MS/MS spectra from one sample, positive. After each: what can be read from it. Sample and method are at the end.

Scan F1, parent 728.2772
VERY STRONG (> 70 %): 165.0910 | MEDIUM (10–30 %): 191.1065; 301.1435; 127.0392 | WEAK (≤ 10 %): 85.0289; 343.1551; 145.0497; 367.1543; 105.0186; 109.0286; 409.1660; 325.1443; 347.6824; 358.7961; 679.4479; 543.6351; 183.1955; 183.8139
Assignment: Ion C33H46NO17+, likely [M+NH4]+ of C33H42O17; structure open. A better scan would help confirm this. Confidence 0.87. Retention 337 s.
Peak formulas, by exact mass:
  343.1551 C20H23O5+
  301.1435 C18H21O4+
  191.1065 C12H15O2+
  165.0910 C10H13O2+
  145.0497 C6H9O4+
  127.0392 C6H7O3+
  85.0289 C4H5O2+

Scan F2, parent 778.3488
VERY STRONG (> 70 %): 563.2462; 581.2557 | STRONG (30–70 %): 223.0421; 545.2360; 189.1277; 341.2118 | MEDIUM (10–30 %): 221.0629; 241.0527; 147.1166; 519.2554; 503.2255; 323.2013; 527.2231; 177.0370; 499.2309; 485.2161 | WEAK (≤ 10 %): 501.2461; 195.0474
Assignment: Ion formula C35H56NO18+; adduct and structure open. A better scan would help confirm this. Retention 340 s.

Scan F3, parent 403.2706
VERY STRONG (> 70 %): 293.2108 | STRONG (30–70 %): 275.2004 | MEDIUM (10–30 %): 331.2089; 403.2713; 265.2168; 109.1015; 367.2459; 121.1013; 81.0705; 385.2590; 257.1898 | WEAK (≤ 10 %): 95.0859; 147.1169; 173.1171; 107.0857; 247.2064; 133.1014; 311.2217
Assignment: Neutral losses: H2O to 385.2590. Formula candidates: C21H39O7+ (81% of fragment height); C22H35N4O3+ (81% of fragment height). If right, neutral C21H38O7, [M+H]+. Assuming C21H39O7+: peaks explained: 385.2590 C21H37O6+, 311.2217 C18H31O4+, 293.2108 C18H29O3+, 275.2004 C18H27O2+, 265.2168 C17H29O2+, 257.1898 C18H25O+, 173.1171 C9H17O3+, 147.1169 C11H15+, 133.1014 C10H13+, 121.1013 C9H13+, 109.1015 C8H13+, 107.0857 C8H11+, 95.0859 C7H11+, 81.0705 C6H9+. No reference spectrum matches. Retention 344 s.

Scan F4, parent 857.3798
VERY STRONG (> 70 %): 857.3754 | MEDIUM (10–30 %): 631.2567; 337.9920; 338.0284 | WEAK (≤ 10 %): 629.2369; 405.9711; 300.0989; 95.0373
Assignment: Best ion formula, uncertain: C39H62NaO19+. This ion alone may not settle the call. Retention 345 s.

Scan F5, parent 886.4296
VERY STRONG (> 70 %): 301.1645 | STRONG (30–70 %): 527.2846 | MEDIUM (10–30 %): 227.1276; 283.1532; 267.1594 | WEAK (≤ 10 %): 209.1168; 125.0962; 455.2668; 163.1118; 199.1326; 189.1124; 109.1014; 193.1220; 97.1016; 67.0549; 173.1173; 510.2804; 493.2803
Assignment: Best ion formula, uncertain: C39H68NO21+. Retention 352 s.
Peak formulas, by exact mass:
  527.2846 C27H43O10+
  493.2803 C27H41O8+
  301.1645 C15H25O6+
  283.1532 C15H23O5+
  267.1594 C15H23O4+
  227.1276 C12H19O4+
  209.1168 C12H17O3+
  199.1326 C11H19O3+
  193.1220 C12H17O2+
  189.1124 C9H17O4+
  173.1173 C9H17O3+
  163.1118 C11H15O+
  125.0962 C8H13O+
  109.1014 C8H13+
  97.1016 C7H13+
  67.0549 C5H7+

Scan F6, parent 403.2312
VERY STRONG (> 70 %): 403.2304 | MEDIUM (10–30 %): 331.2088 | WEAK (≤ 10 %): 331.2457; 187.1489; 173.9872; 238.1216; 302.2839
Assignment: Formula candidates: C24H35O3S+ (66% of fragment height). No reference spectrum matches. Retention 354 s.

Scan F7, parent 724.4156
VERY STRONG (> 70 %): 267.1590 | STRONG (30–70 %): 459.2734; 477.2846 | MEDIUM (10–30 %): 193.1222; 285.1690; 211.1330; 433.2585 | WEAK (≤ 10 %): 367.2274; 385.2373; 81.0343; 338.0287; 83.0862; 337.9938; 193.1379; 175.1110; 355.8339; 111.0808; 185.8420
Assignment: Small ions: 83.0862 C6H11+. Formula candidates: C38H59N3NaO9+ (84% of fragment height). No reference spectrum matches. Retention 355 s.

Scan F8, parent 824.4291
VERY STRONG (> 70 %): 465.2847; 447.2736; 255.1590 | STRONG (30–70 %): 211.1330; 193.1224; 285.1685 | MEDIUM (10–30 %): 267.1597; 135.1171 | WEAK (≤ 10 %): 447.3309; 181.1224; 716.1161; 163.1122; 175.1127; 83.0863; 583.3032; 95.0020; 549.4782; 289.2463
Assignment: Best ion formula, uncertain: C38H66NO18+. Confidence 0.51. Retention 360 s.
Peak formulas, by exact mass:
  465.2847 C26H41O7+
  447.3309 C24H47O7+
  447.2736 C26H39O6+
  267.1597 C15H23O4+
  255.1590 C14H23O4+
  211.1330 C12H19O3+
  193.1224 C12H17O2+
  181.1224 C11H17O2+
  175.1127 C12H15O+
  163.1122 C11H15O+
  135.1171 C10H15+
  83.0863 C6H11+

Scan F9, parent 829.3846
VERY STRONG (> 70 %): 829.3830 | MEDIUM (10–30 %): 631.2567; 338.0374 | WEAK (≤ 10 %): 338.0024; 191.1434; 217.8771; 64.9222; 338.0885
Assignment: Ion C38H62NaO18+, likely [M+Na]+ of C38H62O18; structure open. A better scan would help confirm this. Confidence 0.72. Retention 360 s.
Peak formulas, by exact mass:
  829.3830 C38H62NaO18+ precursor
  631.2567 C27H44NaO15+
  191.1434 C13H19O+

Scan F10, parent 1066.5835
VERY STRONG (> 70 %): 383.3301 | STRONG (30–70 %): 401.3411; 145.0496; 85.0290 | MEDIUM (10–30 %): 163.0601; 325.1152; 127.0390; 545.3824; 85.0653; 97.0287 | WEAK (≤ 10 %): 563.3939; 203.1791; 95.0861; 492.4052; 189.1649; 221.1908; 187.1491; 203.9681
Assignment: Small ions: 163.0601 C6H11O5+, 145.0496 C6H9O4+, 127.0390 C6H7O3+, 97.0287 C5H5O2+, 95.0861 C7H11+, 85.0653 C5H9O+, 85.0290 C4H5O2+. Possible markers: 163.0601 (hexose oxonium). Formula: undetermined. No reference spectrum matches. Retention 361 s.

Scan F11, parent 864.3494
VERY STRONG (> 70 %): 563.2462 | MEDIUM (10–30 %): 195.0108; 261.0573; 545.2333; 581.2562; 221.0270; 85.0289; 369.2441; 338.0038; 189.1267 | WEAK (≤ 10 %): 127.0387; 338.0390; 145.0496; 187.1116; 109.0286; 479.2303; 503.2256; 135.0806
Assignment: Small ions: 145.0496 C6H9O4+, 135.0806 C9H11O+, 127.0387 C6H7O3+, 109.0286 C6H5O2+, 85.0289 C4H5O2+. Formula: undetermined. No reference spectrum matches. Retention 361 s.

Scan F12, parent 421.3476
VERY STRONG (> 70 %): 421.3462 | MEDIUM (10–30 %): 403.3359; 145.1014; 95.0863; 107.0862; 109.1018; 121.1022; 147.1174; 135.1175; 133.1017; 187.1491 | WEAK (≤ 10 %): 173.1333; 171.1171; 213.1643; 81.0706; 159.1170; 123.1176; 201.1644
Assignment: Best ion formula, uncertain: C30H45O+. Confidence 0.87. Retention 362 s.
Peak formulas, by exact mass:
  421.3462 C30H45O+ precursor
  403.3359 C30H43+ loss of H2O
  213.1643 C16H21+
  201.1644 C15H21+
  187.1491 C14H19+
  173.1333 C13H17+
  171.1171 C13H15+
  159.1170 C12H15+
  147.1174 C11H15+
  145.1014 C11H13+
  135.1175 C10H15+
  133.1017 C10H13+
  123.1176 C9H15+
  121.1022 C9H13+
  109.1018 C8H13+
  107.0862 C8H11+
  95.0863 C7H11+
  81.0706 C6H9+

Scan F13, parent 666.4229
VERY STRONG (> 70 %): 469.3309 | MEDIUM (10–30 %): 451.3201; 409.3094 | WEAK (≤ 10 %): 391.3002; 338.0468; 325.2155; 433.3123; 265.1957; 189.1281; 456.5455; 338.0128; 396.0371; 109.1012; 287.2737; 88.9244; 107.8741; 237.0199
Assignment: Ion C36H60NO10+, likely [M+NH4]+ of C36H56O10; structure open. Confidence 0.75. Retention 371 s.
Peak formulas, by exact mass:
  469.3309 C30H45O4+
  409.3094 C28H41O2+
  325.2155 C22H29O2+
  265.1957 C20H25+
  189.1281 C13H17O+

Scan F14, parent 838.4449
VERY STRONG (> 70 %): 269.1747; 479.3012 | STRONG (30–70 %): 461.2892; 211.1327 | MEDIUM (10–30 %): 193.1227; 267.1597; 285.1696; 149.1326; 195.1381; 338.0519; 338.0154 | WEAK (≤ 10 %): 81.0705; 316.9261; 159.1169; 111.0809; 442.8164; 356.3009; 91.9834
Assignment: Best ion formula, uncertain: C39H68NO18+. Confidence 0.68. Retention 373 s.
Peak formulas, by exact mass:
  479.3012 C27H43O7+
  461.2892 C27H41O6+
  338.0519 C14H12NO9+
  338.0154 C13H8NO10+
  285.1696 C15H25O5+
  269.1747 C15H25O4+
  267.1597 C15H23O4+
  211.1327 C12H19O3+
  195.1381 C12H19O2+
  193.1227 C12H17O2+
  159.1169 C12H15+
  149.1326 C11H17+
  111.0809 C7H11O+
  81.0705 C6H9+

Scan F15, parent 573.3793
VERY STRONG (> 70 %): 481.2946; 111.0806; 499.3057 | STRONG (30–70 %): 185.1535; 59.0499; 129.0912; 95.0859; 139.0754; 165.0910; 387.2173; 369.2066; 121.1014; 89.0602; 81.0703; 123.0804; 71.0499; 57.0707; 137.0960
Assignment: Best ion formula, uncertain: C34H53O7+. Confidence 0.84. Retention 391 s.
Peak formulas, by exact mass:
  499.3057 C30H43O6+ loss of C4H10O
  387.2173 C23H31O5+
  369.2066 C23H29O4+
  185.1535 C11H21O2+
  165.0910 C10H13O2+
  139.0754 C8H11O2+
  137.0960 C9H13O+
  129.0912 C7H13O2+
  123.0804 C8H11O+
  121.1014 C9H13+
  111.0806 C7H11O+
  95.0859 C7H11+
  81.0703 C6H9+
  71.0499 C4H7O+
  59.0499 C3H7O+
  57.0707 C4H9+

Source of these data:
Organism or sample type: Phormium tenax
MS platform: Orbitrap Fusion
Run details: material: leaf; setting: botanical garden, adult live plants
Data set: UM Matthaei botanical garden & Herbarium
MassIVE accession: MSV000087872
